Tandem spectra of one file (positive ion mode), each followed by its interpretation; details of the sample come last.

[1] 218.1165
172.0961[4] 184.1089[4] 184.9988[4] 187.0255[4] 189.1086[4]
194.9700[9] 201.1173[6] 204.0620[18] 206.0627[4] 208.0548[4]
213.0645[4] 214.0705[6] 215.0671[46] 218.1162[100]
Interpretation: Ion formula probably C13H16NO2+. The call may need more than this one scan. Eluted at 4.0 min.

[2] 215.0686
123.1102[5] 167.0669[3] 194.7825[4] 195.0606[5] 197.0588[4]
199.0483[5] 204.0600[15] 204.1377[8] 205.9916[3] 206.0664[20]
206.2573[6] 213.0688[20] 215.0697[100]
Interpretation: Mass differences fit H2O to 197.0588, HF to 195.0606. Eluted at 4.0 min.

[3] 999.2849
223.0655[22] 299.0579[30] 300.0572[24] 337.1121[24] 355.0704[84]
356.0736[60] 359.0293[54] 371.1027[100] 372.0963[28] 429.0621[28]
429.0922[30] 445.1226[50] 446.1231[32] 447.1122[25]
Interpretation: Likely siloxane background ion. Eluted at 5.6 min.

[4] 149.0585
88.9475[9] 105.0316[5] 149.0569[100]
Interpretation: Ion formula probably C7H10NaO2+. A better scan would help confirm this. Eluted at 2.3 min.

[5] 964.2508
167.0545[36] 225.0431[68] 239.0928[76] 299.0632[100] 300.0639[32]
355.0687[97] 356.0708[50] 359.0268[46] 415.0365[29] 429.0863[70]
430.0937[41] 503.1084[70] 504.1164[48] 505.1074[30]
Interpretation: Likely siloxane background ion. Eluted at 5.6 min.

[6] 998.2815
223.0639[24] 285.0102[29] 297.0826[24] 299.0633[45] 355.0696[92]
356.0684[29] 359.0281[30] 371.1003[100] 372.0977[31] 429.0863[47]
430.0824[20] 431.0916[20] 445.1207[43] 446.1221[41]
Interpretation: Likely siloxane background ion. Eluted at 5.6 min.

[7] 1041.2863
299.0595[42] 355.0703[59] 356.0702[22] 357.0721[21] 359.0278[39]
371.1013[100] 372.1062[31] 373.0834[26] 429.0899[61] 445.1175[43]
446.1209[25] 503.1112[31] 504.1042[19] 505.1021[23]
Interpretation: Likely siloxane background ion. Eluted at 5.6 min.

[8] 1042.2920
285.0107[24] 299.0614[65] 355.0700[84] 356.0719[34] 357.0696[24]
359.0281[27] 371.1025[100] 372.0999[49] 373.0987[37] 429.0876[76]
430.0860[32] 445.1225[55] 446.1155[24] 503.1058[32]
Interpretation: Likely siloxane background ion. Eluted at 5.7 min.

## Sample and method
Species: Homo sapiens
MS platform: maXis
Sample metadata: run type: standard
Study: DrugMetabolism
Keywords: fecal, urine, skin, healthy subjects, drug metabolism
